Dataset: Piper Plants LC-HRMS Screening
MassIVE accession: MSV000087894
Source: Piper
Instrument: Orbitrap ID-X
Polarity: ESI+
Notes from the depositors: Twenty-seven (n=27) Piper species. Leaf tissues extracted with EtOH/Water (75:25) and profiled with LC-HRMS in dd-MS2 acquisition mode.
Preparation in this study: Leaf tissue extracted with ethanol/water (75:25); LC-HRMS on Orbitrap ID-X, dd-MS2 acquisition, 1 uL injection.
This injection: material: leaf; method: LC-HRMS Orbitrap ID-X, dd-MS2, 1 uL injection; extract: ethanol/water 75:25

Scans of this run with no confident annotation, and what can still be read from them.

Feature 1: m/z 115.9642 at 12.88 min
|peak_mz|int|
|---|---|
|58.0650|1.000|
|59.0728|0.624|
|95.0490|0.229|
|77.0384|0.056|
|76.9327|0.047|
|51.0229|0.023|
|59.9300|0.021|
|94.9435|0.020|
No confident formula. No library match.

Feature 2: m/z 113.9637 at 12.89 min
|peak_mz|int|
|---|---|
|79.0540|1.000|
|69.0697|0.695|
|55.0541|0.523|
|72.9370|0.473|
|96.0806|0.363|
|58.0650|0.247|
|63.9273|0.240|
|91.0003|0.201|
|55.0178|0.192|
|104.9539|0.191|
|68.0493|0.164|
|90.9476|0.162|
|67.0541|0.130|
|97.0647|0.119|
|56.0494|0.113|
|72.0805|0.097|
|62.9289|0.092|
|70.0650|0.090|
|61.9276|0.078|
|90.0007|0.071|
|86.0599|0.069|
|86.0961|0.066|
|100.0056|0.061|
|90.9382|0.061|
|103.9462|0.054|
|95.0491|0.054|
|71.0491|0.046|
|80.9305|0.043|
No confident formula. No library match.

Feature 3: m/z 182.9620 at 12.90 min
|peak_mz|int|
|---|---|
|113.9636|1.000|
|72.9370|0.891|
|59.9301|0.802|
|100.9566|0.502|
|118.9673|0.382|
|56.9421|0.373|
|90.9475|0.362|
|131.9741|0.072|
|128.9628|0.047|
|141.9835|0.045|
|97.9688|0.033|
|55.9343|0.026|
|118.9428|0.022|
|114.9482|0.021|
Likely inorganic or metal-containing ion. Confidence 0.80.

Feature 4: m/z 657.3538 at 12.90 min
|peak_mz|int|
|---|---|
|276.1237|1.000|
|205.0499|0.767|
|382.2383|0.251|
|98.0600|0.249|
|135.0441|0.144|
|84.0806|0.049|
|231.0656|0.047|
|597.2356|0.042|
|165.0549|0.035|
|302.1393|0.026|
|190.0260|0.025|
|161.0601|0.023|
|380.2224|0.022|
Small ions: 98.0600 C5H8NO+. Candidate ion formulas, none certain: C39H49N2O7+ (score 0.11, explains 96%). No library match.

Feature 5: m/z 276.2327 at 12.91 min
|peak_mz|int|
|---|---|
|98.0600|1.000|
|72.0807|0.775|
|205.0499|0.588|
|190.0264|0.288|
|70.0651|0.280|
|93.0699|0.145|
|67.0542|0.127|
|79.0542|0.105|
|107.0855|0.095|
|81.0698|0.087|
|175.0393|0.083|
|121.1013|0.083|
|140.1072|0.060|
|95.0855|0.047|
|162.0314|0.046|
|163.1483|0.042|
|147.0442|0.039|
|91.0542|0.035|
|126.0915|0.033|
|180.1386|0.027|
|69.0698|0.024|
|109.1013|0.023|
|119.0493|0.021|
A weak lead: FA 14:3 amide of pyrrolidine, C18H29NO, [M+H]+. Confidence 0.53.
Peak assignments: 67.0542 C5H7+; 70.0651 C4H8N+; 72.0807 C4H10N+; 79.0542 C6H7+; 81.0698 C6H9+; 93.0699 C7H9+; 95.0855 C7H11+; 98.0600 C5H8NO+; 107.0855 C8H11+; 121.1013 C9H13+; 140.1072 C8H14NO+; 163.1483 C12H19+

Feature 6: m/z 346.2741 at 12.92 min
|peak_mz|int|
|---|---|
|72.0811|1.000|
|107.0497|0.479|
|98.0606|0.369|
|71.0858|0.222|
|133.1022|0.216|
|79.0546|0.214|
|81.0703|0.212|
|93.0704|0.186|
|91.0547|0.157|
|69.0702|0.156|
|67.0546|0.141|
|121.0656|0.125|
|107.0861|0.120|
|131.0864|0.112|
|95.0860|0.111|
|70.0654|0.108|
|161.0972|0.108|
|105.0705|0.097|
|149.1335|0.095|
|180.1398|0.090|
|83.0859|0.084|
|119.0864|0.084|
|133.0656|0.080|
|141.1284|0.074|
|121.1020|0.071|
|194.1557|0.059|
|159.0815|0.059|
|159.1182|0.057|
Likely formula C22H35NO2 ([M+H]+, ion C22H36NO2+). Confidence 0.80.
Peak assignments: 67.0546 C5H7+; 69.0702 C5H9+; 70.0654 C4H8N+; 71.0858 C5H11+; 72.0811 C4H10N+; 79.0546 C6H7+; 81.0703 C6H9+; 83.0859 C6H11+; 91.0547 C7H7+; 93.0704 C7H9+; 95.0860 C7H11+; 98.0606 C5H8NO+; 105.0705 C8H9+; 107.0497 C7H7O+; 107.0861 C8H11+; 119.0864 C9H11+; 121.0656 C8H9O+; 121.1020 C9H13+; 131.0864 C10H11+; 133.0656 C9H9O+

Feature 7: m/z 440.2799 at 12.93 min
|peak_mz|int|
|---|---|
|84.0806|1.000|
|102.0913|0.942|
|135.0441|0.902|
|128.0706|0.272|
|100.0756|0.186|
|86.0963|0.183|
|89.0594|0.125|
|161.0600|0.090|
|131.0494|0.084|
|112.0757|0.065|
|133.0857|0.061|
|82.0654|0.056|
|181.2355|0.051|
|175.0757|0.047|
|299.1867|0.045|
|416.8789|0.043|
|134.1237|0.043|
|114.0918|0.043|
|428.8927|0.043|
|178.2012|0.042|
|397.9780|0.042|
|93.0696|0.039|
Candidate ion formulas, none certain: C27H38NO4+ (score 0.85, explains 86%). The first would be C27H37NO4 as [M+H]+. If C27H38NO4+: fragment formulas: 175.0757 C11H11O2+, 161.0600 C10H9O2+, 135.0441 C8H7O2+, 131.0494 C9H7O+, 128.0706 C6H10NO2+, 114.0918 C6H12NO+, 112.0757 C6H10NO+, 102.0913 C5H12NO+, 100.0756 C5H10NO+, 86.0963 C5H12N+, 84.0806 C5H10N+, 82.0654 C5H8N+. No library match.

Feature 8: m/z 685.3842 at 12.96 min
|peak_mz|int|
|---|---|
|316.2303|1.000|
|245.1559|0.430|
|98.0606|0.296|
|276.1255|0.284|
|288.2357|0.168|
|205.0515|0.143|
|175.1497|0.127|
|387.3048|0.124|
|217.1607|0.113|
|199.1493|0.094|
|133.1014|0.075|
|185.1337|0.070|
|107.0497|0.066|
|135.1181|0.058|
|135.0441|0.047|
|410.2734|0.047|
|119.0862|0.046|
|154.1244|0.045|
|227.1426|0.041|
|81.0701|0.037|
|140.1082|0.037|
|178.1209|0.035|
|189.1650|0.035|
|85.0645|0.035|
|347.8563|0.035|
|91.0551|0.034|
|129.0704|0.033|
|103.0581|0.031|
Small ions: 133.1014 C10H13+, 107.0497 C7H7O+, 98.0606 C5H8NO+. No confident formula. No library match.

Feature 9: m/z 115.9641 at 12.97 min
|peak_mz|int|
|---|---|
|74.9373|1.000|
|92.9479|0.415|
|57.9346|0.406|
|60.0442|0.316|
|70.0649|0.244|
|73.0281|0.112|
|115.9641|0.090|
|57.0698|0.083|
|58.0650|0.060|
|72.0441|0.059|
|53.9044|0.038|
Probably not a sample metabolite as such: nickel adduct ion, NiC2H4NO+. Confidence 0.86.

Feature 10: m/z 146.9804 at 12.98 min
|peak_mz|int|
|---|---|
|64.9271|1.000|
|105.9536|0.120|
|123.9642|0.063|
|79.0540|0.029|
Likely inorganic or metal-containing ion. A better scan would help confirm this. Confidence 0.78.

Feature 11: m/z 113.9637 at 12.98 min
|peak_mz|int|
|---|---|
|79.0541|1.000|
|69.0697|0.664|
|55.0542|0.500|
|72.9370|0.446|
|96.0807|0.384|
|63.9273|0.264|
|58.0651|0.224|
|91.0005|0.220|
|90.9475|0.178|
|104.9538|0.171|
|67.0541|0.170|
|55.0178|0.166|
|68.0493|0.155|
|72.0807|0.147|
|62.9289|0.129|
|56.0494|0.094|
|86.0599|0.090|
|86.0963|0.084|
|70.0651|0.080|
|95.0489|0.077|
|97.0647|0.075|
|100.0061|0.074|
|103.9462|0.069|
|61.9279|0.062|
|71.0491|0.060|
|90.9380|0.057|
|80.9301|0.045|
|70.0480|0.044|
No confident formula. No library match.

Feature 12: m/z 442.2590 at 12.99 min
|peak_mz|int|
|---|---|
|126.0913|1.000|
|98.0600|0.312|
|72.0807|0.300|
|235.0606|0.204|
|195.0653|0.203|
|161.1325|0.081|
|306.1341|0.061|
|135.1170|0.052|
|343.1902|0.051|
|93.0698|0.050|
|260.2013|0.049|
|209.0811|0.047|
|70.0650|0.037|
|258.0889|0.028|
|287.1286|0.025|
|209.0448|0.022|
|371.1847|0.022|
Likely formula C26H35NO5 ([M+H]+, ion C26H36NO5+). Confidence 0.81.
Peak assignments: 72.0807 C4H10N+; 93.0698 C7H9+; 98.0600 C5H8NO+; 126.0913 C7H12NO+; 135.1170 C10H15+; 161.1325 C12H17+; 195.0653 C10H11O4+; 209.0811 C11H13O4+; 235.0606 C12H11O5+; 260.2013 C17H26NO+; 306.1341 C16H20NO5+; 343.1902 C21H27O4+

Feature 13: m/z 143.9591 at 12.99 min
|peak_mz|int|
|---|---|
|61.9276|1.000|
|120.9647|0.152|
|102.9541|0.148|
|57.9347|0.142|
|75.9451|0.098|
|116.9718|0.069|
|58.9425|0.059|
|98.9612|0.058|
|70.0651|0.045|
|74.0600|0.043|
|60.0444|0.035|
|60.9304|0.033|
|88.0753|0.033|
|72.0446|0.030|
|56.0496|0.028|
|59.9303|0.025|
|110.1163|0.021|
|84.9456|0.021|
Likely inorganic or metal-containing ion. Confidence 0.80.

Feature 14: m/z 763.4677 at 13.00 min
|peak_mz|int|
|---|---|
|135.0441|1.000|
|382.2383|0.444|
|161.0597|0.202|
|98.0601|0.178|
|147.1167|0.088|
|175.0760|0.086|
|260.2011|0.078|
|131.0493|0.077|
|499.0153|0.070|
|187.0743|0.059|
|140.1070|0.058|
Likely formula C24H31NO3 ([2M+H]+, ion C48H63N2O6+). This ion alone may not settle the call. Confidence 0.71.
Peak assignments: 98.0601 C5H8NO+; 131.0493 C9H7O+; 135.0441 C8H7O2+; 140.1070 C8H14NO+; 147.1167 C11H15+; 161.0597 C10H9O2+; 175.0760 C11H11O2+; 187.0743 C12H11O2+; 260.2011 C17H26NO+; 382.2383 C24H32NO3+

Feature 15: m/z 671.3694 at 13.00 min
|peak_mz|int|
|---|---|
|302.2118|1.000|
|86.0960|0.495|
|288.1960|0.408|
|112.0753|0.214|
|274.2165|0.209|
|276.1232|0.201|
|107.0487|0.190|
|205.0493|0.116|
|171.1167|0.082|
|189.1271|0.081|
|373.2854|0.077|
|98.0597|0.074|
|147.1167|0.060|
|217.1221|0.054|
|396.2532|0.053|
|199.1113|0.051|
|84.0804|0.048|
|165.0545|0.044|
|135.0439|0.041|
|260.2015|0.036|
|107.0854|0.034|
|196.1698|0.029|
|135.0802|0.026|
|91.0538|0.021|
Small ions: 171.1167 C13H15+, 147.1167 C11H15+, 112.0753 C6H10NO+, 98.0597 C5H8NO+, 86.0960 C5H12N+. Commonly read as 86.0960 (leucine or isoleucine immonium), though other structures fit. Candidate ion formulas, none certain: C40H51N2O7+ (score 0.13, explains 100%). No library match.

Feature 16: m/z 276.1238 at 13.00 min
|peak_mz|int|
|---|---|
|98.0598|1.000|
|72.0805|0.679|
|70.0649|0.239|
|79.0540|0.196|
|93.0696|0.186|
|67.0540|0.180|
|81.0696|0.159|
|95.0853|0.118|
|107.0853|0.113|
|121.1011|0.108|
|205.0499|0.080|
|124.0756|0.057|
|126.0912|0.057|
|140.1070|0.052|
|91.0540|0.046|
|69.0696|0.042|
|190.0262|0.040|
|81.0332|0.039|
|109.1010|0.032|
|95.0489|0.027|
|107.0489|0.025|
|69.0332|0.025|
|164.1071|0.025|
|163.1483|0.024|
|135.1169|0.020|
Tentatively COc1cc2c(cc1C=CC(=O)N1CCCC1)OCO2 or a related isomer (C15H17NO4, [M+H]+). Class: Benzodioxoles. Confidence 0.51.
Possible structures for C15H17NO4 [M+H]+ (probability): COc1cc2c(cc1C=CC(=O)N1CCCC1)OCO2: 42%; not listed: 58%
Peak assignments: 67.0540 C5H7+; 69.0696 C5H9+; 70.0649 C4H8N+; 72.0805 C4H10N+; 79.0540 C6H7+; 81.0696 C6H9+; 91.0540 C7H7+; 93.0696 C7H9+; 95.0853 C7H11+; 98.0598 C5H8NO+; 107.0853 C8H11+; 121.1011 C9H13+; 124.0756 C7H10NO+; 126.0912 C7H12NO+; 140.1070 C8H14NO+; 205.0499 C11H9O4+

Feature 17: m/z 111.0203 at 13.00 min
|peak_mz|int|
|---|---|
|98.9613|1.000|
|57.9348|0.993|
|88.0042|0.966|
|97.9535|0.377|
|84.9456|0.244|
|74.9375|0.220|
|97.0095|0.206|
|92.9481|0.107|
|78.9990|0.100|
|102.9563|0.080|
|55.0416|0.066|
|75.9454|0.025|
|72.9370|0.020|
Likely inorganic or metal-containing ion. Confidence 0.80.

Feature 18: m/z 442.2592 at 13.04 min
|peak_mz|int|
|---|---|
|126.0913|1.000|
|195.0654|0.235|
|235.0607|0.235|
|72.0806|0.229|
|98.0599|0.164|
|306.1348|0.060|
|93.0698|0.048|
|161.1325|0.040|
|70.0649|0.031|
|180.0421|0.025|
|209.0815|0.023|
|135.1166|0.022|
Likely formula C26H35NO5 ([M+H]+, ion C26H36NO5+). Confidence 0.82.
Peak assignments: 72.0806 C4H10N+; 93.0698 C7H9+; 98.0599 C5H8NO+; 126.0913 C7H12NO+; 161.1325 C12H17+; 195.0654 C10H11O4+; 235.0607 C12H11O5+

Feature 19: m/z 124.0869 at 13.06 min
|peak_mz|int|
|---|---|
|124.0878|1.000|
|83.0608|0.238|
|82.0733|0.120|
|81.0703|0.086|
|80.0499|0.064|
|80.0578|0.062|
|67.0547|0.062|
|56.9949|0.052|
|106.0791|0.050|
Small ions: 83.0608 C4H7N2+, 81.0703 C6H9+, 80.0499 C5H6N+, 67.0547 C5H7+. No confident formula. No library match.
